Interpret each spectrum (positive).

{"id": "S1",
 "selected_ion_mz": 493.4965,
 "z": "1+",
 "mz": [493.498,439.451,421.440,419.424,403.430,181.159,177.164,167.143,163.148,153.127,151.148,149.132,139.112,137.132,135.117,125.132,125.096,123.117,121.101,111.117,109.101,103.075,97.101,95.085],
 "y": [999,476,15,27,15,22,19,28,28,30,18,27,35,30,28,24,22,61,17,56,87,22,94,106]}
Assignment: Best ion formula, uncertain: C33H65O2+. This scan alone may not settle the call. tR 65.0 min.
Peak assignments: 95.085 C7H11+; 97.101 C7H13+; 103.075 C5H11O2+; 109.101 C8H13+; 111.117 C8H15+; 123.117 C9H15+; 125.096 C8H13O+; 125.132 C9H17+; 135.117 C10H15+; 137.132 C10H17+; 139.112 C9H15O+; 149.132 C11H17+; 153.127 C10H17O+; 163.148 C12H19+; 167.143 C11H19O+; 177.164 C13H21+; 181.159 C12H21O+; 419.424 C29H55O+ loss of C4H10O; 439.451 C29H59O2+ loss of C4H6; 493.498 C33H65O2+ precursor

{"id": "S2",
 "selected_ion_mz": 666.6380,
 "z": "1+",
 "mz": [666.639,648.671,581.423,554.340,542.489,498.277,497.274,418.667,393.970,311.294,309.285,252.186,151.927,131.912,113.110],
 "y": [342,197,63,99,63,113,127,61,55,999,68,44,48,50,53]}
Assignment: Best ion formula, uncertain: C42H84NO4+. tR 64.8 min.
Ranked candidates for C42H84NO4 [M]+: dimethylbis[2-(octadecanoyloxy)ethyl]azanium, CCCCCCCCCCCCCCCCCC(=O)OCC[N+](C)(C)CCOC(=O)CCCCCCCCCCCCCCCCC (0.36); none of these (0.64)
Peak assignments: 311.294 C20H39O2+; 666.639 C42H84NO4+ precursor

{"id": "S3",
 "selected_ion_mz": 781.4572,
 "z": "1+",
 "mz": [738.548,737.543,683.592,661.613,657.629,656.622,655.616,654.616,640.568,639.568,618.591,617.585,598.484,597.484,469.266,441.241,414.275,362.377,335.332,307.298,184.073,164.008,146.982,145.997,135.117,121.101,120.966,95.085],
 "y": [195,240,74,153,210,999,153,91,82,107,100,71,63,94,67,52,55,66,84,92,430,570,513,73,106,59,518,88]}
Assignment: Low-mass fragments fit 135.117 C10H15+, 121.101 C9H13+, 95.085 C7H11+. tR 64.4 min.

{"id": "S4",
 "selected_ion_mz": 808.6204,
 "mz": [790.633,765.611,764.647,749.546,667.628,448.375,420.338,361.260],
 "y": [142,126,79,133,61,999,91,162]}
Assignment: Composition C47H87NO7P+; not identified further. This scan alone may not settle the call. tR 64.1 min.

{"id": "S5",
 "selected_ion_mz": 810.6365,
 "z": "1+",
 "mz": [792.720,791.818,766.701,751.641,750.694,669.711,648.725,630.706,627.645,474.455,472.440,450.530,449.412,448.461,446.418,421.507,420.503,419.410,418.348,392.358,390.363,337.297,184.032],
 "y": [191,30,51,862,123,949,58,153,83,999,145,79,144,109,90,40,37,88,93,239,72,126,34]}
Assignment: Best ion formula, uncertain: C47H89NO7P+. This ion alone may not settle the call. tR 64.1 min.

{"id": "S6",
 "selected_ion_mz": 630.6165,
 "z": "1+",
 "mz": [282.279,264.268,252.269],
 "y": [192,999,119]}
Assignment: Tentatively the lipid Cer 42:2;O2 (C42H81NO3, [M+H-H2O]+). tR 64.0 min.
Peak assignments: 252.269 C17H34N+; 264.268 C18H34N+; 282.279 C18H36NO+

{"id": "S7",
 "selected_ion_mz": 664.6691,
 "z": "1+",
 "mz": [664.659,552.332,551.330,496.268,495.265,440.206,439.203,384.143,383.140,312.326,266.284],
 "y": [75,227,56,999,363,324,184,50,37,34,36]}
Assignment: Reads as inorganic or metal-containing ion. This scan alone may not settle the call. tR 64.2 min.

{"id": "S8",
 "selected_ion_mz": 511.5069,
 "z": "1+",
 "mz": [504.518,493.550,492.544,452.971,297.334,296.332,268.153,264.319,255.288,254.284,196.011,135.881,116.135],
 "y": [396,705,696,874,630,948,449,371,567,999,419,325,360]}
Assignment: Composition C33H67O3+; not identified further. This scan alone may not settle the call. tR 65.0 min.

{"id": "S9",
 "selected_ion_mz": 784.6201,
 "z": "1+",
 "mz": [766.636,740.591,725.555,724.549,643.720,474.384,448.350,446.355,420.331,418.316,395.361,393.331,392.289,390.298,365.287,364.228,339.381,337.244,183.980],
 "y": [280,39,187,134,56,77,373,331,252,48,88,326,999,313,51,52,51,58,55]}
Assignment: Best ion formula, uncertain: C45H87NO7P+. tR 64.2 min.

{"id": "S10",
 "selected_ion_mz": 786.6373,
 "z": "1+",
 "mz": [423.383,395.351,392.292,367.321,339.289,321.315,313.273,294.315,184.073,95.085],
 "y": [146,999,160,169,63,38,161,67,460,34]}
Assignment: Tentatively the lipid PE O-40:2 (C45H88NO7P, [M+H]+). tR 65.3 min.
Peak assignments: 184.073 C5H15NO4P+; 294.315 C20H40N+; 313.273 C19H37O3+; 339.289 C21H39O3+; 367.321 C23H43O3+; 392.292 C20H43NO4P+; 395.351 C25H47O3+; 423.383 C27H51O3+

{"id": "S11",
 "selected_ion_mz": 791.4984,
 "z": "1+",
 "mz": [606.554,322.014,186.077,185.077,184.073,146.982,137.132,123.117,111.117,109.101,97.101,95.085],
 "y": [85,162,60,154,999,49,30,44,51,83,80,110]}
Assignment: Low-mass fragments fit 111.117 C8H15+, 109.101 C8H13+, 97.101 C7H13+, 95.085 C7H11+. tR 65.3 min.

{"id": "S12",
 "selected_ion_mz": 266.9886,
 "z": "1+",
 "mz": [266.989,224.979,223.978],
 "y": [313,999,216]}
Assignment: Reads as inorganic or metal-containing ion. tR 64.9 min.

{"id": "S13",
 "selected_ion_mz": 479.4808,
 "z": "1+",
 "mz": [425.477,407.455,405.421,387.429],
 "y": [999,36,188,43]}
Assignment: Best ion formula, uncertain: C32H63O2+. This scan alone may not settle the call. Some main peaks are unassigned, so the spectrum may be mixed. tR 63.9 min.

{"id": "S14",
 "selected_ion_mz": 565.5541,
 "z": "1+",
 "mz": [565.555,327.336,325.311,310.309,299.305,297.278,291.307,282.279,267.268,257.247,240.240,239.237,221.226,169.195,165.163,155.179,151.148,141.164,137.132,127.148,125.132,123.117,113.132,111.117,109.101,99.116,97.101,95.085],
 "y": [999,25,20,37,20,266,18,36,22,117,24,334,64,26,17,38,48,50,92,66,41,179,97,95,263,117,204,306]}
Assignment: Best ion formula, uncertain: C37H73O3+. This ion alone may not settle the call. tR 65.3 min.
Peak assignments: 95.085 C7H11+; 97.101 C7H13+; 99.116 C7H15+; 109.101 C8H13+; 111.117 C8H15+; 113.132 C8H17+; 123.117 C9H15+; 125.132 C9H17+; 127.148 C9H19+; 137.132 C10H17+; 141.164 C10H21+; 151.148 C11H19+; 155.179 C11H23+; 165.163 C12H21+; 169.195 C12H25+; 221.226 C16H29+; 239.237 C16H31O+; 257.247 C16H33O2+; 267.268 C18H35O+; 297.278 C19H37O2+; 325.311 C21H41O2+; 565.555 C37H73O3+ precursor

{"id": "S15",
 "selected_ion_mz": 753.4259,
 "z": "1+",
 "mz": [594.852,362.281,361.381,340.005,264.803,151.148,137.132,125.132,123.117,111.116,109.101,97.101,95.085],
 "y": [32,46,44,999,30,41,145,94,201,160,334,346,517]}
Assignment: Low-mass fragments fit 137.132 C10H17+, 125.132 C9H17+, 123.117 C9H15+, 111.116 C8H15+, 109.101 C8H13+, 97.101 C7H13+, 95.085 C7H11+. tR 64.2 min.

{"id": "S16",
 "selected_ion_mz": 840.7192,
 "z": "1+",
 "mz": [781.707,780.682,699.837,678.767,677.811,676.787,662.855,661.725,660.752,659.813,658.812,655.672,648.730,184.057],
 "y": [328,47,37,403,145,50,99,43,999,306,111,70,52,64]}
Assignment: Best ion formula, uncertain: C50H96NO8+. The selected precursor is its M+2 isotope peak. tR 64.7 min.

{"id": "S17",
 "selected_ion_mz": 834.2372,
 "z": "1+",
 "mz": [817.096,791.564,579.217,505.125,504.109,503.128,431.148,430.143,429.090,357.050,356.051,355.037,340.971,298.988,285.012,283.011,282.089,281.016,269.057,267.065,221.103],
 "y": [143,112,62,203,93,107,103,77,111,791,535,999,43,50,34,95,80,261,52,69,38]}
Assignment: Reads as siloxane background ion. This scan alone may not settle the call. tR 65.2 min.

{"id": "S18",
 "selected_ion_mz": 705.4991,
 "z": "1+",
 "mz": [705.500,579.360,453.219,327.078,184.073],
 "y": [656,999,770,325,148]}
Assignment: Best ion formula, uncertain: C45H70O4P+. This scan alone may not settle the call. tR 64.9 min.
Ranked candidates for C45H69O4P [M+H]+: tris(4-nonylphenyl) phosphate, CCCCCCCCCc1ccc(OP(=O)(Oc2ccc(CCCCCCCCC)cc2)Oc2ccc(CCCCCCCCC)cc2)cc1 (0.05); tris(2-nonylphenyl) phosphate, CCCCCCCCCc1ccccc1OP(=O)(Oc1ccccc1CCCCCCCCC)Oc1ccccc1CCCCCCCCC (0.05); none of these (0.90)
Peak assignments: 327.078 C18H16O4P+; 453.219 C27H34O4P+; 579.360 C36H52O4P+ loss of C9H18; 705.500 C45H70O4P+ precursor

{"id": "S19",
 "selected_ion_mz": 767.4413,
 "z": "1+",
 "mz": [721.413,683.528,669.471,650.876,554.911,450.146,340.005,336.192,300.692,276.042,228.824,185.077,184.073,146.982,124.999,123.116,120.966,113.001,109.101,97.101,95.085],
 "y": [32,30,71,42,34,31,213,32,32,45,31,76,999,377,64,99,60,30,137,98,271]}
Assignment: Low-mass fragments fit 123.116 C9H15+, 109.101 C8H13+, 97.101 C7H13+, 95.085 C7H11+. tR 65.3 min.

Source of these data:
Organism: Homo sapiens
Mass spectrometer: LTQ Orbitrap Velos
This injection: method: lipidomics, positive mode; time: 3 hours; material: Calu-3 2B4 cells; treatment: MERS-CoV delta16 mutant infection
Dataset: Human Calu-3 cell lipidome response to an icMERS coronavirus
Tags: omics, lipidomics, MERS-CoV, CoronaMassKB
